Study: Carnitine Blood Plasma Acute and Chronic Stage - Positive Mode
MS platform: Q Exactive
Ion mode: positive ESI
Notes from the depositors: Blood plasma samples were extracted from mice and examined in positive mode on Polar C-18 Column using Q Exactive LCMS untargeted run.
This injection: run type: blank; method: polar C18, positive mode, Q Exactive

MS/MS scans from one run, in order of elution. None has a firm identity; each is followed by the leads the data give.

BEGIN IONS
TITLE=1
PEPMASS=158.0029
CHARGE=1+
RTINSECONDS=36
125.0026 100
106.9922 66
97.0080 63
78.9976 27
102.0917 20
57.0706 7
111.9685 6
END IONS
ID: Not annotated.

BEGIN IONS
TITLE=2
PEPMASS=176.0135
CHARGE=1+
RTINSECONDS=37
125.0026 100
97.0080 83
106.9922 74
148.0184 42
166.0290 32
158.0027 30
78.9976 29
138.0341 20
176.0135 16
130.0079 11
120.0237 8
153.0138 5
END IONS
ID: Precursor loses H2O to 158.0027, CO to 148.0184, CH2O2 to 130.0079.

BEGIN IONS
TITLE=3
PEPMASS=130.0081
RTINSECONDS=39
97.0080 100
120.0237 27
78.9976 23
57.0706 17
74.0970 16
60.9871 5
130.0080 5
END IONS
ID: Reads as aluminium adduct ion (AlC3H5NO3+).

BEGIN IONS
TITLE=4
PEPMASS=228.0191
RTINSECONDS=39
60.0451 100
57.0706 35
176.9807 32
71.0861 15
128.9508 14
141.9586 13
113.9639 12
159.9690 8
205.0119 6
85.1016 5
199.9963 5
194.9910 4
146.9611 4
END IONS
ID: Likely inorganic or metal-containing ion.

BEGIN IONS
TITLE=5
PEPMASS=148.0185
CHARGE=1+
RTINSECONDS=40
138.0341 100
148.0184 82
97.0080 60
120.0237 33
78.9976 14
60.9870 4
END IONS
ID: Likely metal adduct ion.

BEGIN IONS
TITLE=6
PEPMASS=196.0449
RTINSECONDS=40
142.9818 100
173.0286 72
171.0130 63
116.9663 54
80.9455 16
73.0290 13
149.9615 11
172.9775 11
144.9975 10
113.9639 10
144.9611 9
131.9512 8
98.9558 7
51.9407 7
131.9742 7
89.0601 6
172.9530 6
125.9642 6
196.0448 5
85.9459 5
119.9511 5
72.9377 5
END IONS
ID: No confident match or formula.

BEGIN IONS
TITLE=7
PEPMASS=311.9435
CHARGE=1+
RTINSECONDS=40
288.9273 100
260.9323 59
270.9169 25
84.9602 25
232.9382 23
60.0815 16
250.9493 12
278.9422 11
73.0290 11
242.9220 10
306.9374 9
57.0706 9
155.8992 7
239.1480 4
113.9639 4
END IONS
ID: Likely inorganic or metal-containing ion.

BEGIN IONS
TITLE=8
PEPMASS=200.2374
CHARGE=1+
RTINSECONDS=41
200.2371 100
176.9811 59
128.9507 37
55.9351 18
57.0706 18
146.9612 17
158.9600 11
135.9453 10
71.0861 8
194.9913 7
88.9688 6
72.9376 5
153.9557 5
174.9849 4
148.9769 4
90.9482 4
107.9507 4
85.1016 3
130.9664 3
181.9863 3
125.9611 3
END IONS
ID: Tentative composition C13H30N+. This scan alone may not settle the call.

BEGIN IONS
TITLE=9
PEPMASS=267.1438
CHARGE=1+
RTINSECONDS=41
73.0289 100 C3H5O2+
89.0601 72 C4H9O2+
133.0859 38 C6H13O3+
220.9057 38
81.0704 37 C6H9+
95.0859 36 C7H11+
57.0706 28 C4H9+
113.9639 25
67.0549 22 C5H7+
55.9351 22
225.9950 21
109.1013 21 C8H13+
69.0704 18 C5H9+
93.0702 17 C7H9+
72.9377 17
239.1484 16 C10H23O6+
192.9109 15
98.9841 15
97.1016 10 C7H13+
55.0549 10 C4H7+
71.0180 9
225.9147 8
END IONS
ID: Likely formula C11H22O7 ([M+H]+, ion C11H23O7+).
Structure candidates for C11H22O7 [M+H]+, most likely first: O=COCCOCCOCCOCCOCCO (in silico) (0.20); not listed (0.80)

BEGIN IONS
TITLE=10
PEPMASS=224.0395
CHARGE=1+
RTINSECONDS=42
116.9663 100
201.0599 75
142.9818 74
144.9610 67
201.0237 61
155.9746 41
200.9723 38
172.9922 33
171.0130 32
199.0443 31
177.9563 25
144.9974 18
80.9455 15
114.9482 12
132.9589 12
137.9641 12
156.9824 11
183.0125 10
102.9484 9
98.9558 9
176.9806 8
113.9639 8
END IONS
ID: Likely inorganic or metal-containing ion.

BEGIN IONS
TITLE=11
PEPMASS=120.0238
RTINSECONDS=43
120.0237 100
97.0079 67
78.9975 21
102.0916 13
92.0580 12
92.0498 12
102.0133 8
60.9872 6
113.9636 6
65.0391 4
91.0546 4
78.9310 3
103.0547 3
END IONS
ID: Precursor loses H2O to 102.0133.

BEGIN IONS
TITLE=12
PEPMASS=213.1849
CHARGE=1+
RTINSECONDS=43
69.0705 100 C5H9+
184.9693 96
213.1847 92 precursor
95.0859 88 C7H11+
55.0549 84 C4H7+
81.0704 83 C6H9+
57.0706 75 C4H9+
88.0761 74
83.0860 63 C6H11+
174.9848 58
67.0548 55 C5H7+
93.0702 48 C7H9+
97.1015 47 C7H13+
107.0858 46 C8H11+
71.0497 41 C4H7O+
168.9741 40
121.1012 38
79.0548 36 C6H7+
109.1014 35 C8H13+
195.1378 34
85.0651 34 C5H9O+
71.0861 32 C5H11+
END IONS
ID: Likely formula C13H24O2 ([M+H]+, ion C13H25O2+).

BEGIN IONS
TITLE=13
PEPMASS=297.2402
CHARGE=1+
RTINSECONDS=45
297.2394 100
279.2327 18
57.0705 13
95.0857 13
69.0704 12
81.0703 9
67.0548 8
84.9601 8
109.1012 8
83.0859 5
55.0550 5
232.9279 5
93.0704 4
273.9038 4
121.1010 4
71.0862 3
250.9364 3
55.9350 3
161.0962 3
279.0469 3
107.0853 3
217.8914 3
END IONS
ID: Low-mass fragments fit 121.1010 C9H13+, 107.0853 C8H11+, 95.0857 C7H11+, 93.0704 C7H9+, 83.0859 C6H11+, 81.0703 C6H9+, 71.0862 C5H11+, 69.0704 C5H9+, 67.0548 C5H7+, 57.0705 C4H9+, 55.0550 C4H7+.

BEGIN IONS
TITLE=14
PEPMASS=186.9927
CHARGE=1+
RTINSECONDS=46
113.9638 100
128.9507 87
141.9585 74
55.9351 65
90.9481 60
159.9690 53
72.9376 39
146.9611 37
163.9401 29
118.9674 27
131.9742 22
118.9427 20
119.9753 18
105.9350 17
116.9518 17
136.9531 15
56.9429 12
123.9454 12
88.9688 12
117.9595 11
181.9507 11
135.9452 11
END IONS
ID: Likely inorganic or metal-containing ion.

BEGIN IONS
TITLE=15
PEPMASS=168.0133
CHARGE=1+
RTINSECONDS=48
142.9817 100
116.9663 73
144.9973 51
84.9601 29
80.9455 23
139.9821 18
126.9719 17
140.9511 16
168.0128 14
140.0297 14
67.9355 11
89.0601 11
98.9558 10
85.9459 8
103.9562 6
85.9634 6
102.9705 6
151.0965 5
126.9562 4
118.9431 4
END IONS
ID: Likely inorganic or metal-containing ion.

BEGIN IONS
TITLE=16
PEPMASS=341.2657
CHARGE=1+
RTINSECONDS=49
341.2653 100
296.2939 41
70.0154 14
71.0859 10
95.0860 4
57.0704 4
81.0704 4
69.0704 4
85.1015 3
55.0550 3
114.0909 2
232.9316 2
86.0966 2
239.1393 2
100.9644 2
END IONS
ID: Low-mass fragments fit 95.0860 C7H11+, 85.1015 C6H13+, 81.0704 C6H9+, 71.0859 C5H11+, 69.0704 C5H9+, 57.0704 C4H9+, 55.0550 C4H7+.

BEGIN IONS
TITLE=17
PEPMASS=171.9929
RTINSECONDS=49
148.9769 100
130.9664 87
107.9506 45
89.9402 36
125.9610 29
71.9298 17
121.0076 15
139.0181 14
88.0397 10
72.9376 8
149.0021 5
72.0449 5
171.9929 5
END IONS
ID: Likely inorganic or metal-containing ion.

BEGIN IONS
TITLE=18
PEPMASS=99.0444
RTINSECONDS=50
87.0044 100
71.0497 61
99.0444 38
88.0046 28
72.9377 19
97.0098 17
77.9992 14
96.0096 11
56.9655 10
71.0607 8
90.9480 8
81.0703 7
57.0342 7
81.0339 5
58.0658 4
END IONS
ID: Tentative composition C5H7O2+.

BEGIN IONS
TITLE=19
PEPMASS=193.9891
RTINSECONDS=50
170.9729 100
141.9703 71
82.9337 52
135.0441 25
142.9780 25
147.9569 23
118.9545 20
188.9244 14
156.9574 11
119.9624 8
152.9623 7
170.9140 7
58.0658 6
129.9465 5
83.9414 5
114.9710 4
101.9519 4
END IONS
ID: Likely inorganic or metal-containing ion.

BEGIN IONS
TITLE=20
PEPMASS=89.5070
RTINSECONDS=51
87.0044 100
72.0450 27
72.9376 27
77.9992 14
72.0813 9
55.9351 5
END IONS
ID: No confident match or formula.

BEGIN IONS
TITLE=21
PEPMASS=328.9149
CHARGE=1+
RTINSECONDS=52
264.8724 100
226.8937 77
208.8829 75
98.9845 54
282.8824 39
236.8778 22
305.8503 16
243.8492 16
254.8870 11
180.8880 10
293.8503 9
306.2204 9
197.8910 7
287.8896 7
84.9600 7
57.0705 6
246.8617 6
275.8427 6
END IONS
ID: Likely inorganic or metal-containing ion.

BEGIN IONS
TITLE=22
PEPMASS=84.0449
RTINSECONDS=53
84.0449 100 precursor
56.0502 23 C3H6N+
67.0548 1
END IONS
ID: Likely formula C4H5NO ([M+H]+, ion C4H6NO+).
